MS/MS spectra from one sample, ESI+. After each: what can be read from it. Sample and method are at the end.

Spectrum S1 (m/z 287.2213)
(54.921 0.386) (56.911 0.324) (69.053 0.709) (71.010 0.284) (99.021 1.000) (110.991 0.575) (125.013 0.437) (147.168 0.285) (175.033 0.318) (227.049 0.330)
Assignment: Best ion formula, uncertain: C16H31O4+. This scan alone may not settle the call. Much of the strong signal is not assigned to this ion. Retention 2845 s.

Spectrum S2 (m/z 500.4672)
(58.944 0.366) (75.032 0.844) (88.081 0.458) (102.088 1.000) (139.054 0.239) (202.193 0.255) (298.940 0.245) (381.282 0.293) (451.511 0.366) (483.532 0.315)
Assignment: Best ion formula, uncertain: C30H62NO4+. Much of the strong signal is not assigned to this ion. Retention 2847 s.

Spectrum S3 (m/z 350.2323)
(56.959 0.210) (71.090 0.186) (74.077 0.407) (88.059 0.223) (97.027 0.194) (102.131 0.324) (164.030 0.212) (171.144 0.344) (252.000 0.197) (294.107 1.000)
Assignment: Best ion formula, uncertain: C20H32NO4+. Much of the strong signal is not assigned to this ion. Retention 2846 s.

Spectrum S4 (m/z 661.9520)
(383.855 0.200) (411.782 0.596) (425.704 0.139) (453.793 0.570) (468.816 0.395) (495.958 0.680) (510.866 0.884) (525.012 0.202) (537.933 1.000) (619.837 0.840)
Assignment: Reads as inorganic or metal-containing ion. Retention 2845 s.

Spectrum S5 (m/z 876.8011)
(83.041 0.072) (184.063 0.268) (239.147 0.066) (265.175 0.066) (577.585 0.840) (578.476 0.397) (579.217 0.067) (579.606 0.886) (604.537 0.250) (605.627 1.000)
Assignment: Best ion formula, uncertain: C55H106NO6+. Retention 2846 s.

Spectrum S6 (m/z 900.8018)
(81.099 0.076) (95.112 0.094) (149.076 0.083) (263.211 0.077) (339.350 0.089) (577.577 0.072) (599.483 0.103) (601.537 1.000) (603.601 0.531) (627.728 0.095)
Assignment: Best ion formula, uncertain: C57H106NO6+. Retention 2847 s.
Peak assignments: m/z 601.537 C36H73O6+

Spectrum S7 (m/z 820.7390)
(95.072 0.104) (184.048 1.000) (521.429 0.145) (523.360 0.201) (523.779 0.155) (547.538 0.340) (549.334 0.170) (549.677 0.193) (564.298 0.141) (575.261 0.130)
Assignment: Best ion formula, uncertain: C51H98NO6+. Much of the strong signal is not assigned to this ion. Retention 2845 s.

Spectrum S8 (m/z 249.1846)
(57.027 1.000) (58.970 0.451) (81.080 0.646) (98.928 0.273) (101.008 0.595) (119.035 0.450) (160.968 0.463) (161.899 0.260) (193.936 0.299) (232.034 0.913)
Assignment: Unknown. Retention 2846 s.

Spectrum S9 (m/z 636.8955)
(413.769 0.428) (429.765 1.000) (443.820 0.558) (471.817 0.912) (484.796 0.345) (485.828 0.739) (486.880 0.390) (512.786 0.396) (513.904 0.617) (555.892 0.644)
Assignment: Reads as inorganic or metal-containing ion. Retention 2846 s.

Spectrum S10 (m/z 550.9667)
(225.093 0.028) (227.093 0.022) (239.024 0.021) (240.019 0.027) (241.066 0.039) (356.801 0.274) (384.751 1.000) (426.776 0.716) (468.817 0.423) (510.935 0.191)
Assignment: Reads as inorganic or metal-containing ion. Retention 2845 s.

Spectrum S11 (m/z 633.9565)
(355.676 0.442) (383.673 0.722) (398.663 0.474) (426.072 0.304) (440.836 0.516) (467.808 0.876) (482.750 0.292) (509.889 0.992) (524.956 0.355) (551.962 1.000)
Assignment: Reads as inorganic or metal-containing ion. Retention 2845 s.

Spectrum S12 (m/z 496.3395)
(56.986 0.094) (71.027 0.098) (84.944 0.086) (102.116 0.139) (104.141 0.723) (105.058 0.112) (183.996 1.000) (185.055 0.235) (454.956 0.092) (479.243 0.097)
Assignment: Composition C24H51NO7P+; not identified further. This scan alone may not settle the call. Retention 2846 s.

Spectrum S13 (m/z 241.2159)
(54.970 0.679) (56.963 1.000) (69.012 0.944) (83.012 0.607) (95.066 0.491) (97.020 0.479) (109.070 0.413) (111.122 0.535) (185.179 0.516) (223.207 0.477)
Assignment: No confident match or formula. Retention 2846 s.

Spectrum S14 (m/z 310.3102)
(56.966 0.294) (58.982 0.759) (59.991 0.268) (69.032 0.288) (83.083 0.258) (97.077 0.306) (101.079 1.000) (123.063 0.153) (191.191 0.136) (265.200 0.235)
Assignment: Best ion formula, uncertain: C20H40NO+. This scan alone may not settle the call. Much of the strong signal is not assigned to this ion. Retention 2845 s.

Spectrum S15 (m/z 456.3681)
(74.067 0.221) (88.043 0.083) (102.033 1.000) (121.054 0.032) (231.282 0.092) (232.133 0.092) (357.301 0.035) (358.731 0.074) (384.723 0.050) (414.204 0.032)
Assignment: Formula candidates: C26H50NO5+ (30% of fragment height). Retention 2845 s.

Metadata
Organism: Homo sapiens
Mass spectrometer: Orbitrap Eclipse
Method: MS/MS in quadrupole linear ion trap
Material: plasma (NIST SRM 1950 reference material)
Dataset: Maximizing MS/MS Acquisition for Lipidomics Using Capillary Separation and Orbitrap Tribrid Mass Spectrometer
Tags: lipidomics, nanoLC, tribrid instrument
Repository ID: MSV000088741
